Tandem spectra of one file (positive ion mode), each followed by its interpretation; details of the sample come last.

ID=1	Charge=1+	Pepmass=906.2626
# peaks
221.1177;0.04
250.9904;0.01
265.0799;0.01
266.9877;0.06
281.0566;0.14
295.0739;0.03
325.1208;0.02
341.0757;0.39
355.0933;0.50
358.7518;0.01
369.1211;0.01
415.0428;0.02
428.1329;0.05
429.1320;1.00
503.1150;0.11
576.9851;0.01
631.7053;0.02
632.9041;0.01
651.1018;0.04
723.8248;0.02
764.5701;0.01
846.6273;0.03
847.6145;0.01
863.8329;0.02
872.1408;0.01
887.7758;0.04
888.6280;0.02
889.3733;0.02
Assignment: Likely siloxane background ion. This scan alone may not settle the call. Confidence 0.93. tR 1465 s.

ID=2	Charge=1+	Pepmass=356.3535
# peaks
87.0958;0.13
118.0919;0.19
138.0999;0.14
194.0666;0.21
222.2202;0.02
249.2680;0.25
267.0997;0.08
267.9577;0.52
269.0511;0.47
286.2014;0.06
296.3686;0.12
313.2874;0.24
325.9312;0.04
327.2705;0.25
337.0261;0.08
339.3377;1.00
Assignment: The ion is C22H46NO2+. Much of the strong signal is not assigned to this ion. tR 1466 s.

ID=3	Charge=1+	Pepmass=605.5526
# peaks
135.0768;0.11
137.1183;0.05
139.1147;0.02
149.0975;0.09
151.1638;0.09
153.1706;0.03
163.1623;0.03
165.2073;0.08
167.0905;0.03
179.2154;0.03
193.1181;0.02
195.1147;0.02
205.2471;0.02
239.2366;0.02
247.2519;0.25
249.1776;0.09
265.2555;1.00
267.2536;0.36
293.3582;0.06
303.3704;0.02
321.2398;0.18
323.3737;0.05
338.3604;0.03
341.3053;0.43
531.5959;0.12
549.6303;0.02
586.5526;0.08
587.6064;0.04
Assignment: Tentative composition C39H73O4+. Much of the strong signal is not assigned to this ion. tR 1467 s.

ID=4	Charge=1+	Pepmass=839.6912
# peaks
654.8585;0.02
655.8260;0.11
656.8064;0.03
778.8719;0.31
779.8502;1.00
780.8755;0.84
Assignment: Tentative composition C47H95N2NaO6P+. What was isolated is the M+2 isotope of that ion. tR 1468 s.

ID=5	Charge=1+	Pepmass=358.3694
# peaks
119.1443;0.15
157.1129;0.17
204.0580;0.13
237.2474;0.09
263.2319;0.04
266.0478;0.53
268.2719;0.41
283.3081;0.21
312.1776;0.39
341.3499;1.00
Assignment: Tentative composition C22H48NO2+. Much of the strong signal is not assigned to this ion. tR 1472 s.

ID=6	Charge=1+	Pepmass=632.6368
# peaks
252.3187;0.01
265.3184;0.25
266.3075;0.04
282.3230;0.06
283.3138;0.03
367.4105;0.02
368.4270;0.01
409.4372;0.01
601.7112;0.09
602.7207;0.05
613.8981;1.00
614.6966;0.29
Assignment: The ion is C42H82NO2+. This scan alone may not settle the call. Much of the strong signal is not assigned to this ion. tR 1476 s.

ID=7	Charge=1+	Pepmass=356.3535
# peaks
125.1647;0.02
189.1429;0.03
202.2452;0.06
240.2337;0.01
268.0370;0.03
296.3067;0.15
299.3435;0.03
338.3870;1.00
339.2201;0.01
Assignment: The ion is C22H46NO2+. Much of the strong signal is not assigned to this ion. tR 1477 s.

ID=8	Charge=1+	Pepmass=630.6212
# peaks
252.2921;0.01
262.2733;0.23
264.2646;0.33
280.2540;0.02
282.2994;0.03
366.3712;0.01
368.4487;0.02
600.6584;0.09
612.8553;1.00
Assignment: Tentative composition C42H80NO2+. Much of the strong signal is not assigned to this ion. tR 1482 s.

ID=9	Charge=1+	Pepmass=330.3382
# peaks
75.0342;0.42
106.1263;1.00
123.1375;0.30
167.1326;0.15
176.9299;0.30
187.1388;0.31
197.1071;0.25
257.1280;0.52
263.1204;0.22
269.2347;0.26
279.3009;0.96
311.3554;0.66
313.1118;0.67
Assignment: Tentative composition C20H44NO2+. Much of the strong signal is not assigned to this ion. tR 1483 s.

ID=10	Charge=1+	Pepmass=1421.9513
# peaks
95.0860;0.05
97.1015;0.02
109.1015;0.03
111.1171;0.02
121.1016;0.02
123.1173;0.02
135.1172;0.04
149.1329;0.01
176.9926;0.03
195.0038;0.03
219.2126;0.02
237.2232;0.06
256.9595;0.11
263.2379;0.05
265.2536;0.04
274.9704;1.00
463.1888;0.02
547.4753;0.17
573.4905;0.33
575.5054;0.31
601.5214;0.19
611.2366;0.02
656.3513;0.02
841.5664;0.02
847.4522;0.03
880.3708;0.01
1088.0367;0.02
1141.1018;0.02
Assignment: Tentatively the lipid CL 68:5 (C77H140O17P2, [M+Na]+). Another ion of the same compound would help confirm this. Confidence 0.60. tR 1483 s.
Assigned peaks: m/z 274.9704 C3H10NaO9P2+; m/z 263.2379 C18H31O+; m/z 256.9595 C3H8NaO8P2+; m/z 237.2232 C16H29O+; m/z 135.1172 C10H15+; m/z 95.0860 C7H11+

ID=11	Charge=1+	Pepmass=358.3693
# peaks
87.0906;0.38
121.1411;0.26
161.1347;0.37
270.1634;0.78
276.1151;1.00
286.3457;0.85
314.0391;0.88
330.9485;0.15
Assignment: Tentative composition C22H48NO2+. Much of the strong signal is not assigned to this ion. tR 1486 s.

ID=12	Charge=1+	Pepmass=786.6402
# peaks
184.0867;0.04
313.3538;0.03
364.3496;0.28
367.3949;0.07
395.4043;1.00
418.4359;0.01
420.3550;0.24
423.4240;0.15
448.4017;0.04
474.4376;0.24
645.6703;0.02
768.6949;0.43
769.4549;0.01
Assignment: The ion is C45H89NO7P+. This scan alone may not settle the call. Much of the strong signal is not assigned to this ion. tR 1493 s.

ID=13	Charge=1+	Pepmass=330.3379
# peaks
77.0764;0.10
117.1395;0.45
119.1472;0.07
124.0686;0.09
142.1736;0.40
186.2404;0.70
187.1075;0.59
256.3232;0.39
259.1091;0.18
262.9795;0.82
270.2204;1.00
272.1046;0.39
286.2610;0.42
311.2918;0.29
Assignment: Tentative composition C20H44NO2+. Much of the strong signal is not assigned to this ion. tR 1493 s.

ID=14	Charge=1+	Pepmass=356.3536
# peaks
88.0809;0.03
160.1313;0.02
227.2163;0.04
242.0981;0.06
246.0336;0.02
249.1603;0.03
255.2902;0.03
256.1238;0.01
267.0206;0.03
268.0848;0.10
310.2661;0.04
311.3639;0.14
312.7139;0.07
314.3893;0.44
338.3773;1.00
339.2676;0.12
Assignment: The ion is C22H46NO2+. Much of the strong signal is not assigned to this ion. tR 1497 s.

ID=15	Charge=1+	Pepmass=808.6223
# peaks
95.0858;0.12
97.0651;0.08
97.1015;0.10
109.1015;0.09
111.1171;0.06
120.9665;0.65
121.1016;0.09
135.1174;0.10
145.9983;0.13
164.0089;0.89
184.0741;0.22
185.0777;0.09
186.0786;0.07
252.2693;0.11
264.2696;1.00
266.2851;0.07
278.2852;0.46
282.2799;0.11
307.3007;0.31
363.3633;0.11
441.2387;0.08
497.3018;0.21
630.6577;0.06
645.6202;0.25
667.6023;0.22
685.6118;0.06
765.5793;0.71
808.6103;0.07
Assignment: Tentative composition C45H88NNaO7P+. Another ion of the same compound would help confirm this. Confidence 0.90. tR 1498 s.
Assigned peaks: m/z 765.5793 C43H83NaO7P+ (C2H5N lost); m/z 685.6118 C43H82NaO4+; m/z 667.6023 C43H80NaO3+; m/z 630.6577 C43H84NO+; m/z 497.3018 C25H47NaO6P+; m/z 441.2387 C21H39NaO6P+; m/z 363.3633 C25H47O+; m/z 307.3007 C21H39O+; m/z 282.2799 C18H36NO+; m/z 278.2852 C19H36N+; m/z 266.2851 C18H36N+; m/z 264.2696 C18H34N+; m/z 252.2693 C17H34N+; m/z 164.0089 C2H8NNaO4P+; m/z 145.9983 C2H6NNaO3P+; m/z 135.1174 C10H15+; m/z 121.1016 C9H13+; m/z 111.1171 C8H15+; m/z 109.1015 C8H13+; m/z 97.1015 C7H13+; m/z 97.0651 C6H9O+; m/z 95.0858 C7H11+

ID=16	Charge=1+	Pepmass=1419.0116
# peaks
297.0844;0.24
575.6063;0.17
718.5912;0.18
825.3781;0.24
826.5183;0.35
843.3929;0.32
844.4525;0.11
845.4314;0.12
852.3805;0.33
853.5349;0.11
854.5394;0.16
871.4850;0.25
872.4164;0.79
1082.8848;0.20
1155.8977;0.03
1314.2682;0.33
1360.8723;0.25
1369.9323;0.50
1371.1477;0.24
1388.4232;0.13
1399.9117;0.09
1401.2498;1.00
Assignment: Tentative composition C77H146NO17P2+. Much of the strong signal is not assigned to this ion. tR 1501 s.

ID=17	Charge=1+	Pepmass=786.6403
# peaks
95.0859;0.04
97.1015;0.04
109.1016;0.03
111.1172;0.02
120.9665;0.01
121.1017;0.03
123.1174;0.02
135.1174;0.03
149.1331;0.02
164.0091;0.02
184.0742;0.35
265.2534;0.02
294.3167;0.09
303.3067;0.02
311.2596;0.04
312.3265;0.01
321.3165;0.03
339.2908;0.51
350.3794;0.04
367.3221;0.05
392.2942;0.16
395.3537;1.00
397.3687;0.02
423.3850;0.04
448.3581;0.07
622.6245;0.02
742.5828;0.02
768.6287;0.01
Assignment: Tentatively the lipid PE O-40:2 (C45H88NO7P, [M+H]+). Confidence 0.62. tR 1502 s.
Assigned peaks: m/z 448.3581 C24H51NO4P+; m/z 423.3850 C27H51O3+; m/z 395.3537 C25H47O3+; m/z 392.2942 C20H43NO4P+; m/z 367.3221 C23H43O3+; m/z 350.3794 C24H48N+; m/z 339.2908 C21H39O3+; m/z 311.2596 C19H35O3+; m/z 294.3167 C20H40N+; m/z 184.0742 C5H15NO4P+; m/z 95.0859 C7H11+

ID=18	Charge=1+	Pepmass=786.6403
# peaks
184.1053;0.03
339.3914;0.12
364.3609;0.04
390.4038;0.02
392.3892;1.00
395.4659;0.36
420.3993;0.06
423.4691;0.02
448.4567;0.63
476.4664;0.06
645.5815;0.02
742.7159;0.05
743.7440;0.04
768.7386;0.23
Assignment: Tentatively the lipid PE 40:0 (C45H90NO8P, [M+H-H2O]+). tR 1502 s.

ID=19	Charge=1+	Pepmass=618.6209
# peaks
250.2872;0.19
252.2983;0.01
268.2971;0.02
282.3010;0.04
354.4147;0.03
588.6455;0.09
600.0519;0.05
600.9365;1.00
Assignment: Likely inorganic or metal-containing ion. Confidence 0.80. tR 1505 s.

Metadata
Species: Homo sapiens
Acquired on: LTQ Orbitrap Velos
Strain: HEK293T
Material: cells
Time: 48 h
Data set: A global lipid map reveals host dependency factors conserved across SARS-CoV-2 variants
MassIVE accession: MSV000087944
